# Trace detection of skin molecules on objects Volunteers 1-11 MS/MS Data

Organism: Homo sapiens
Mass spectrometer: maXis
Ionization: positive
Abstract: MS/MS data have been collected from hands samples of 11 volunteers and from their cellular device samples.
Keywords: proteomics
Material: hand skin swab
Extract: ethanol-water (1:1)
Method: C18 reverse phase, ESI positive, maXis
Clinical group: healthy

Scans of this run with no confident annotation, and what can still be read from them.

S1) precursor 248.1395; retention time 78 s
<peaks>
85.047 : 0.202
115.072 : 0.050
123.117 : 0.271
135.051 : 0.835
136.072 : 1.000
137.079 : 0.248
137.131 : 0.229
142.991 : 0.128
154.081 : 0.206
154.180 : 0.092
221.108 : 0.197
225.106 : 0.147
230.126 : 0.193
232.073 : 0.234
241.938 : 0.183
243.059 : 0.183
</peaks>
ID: Mass differences fit H2O to 230.126. Fragments with one fitting formula: 123.117 C9H15+. Formula: undetermined. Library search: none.

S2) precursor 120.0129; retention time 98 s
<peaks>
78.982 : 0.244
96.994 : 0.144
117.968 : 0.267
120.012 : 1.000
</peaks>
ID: Ion formula probably C3H6NO2S+. A better scan would help confirm this.

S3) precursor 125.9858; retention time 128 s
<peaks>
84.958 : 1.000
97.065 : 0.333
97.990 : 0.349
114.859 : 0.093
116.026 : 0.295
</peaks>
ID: Mass differences fit CO to 97.990. Formula: undetermined. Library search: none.
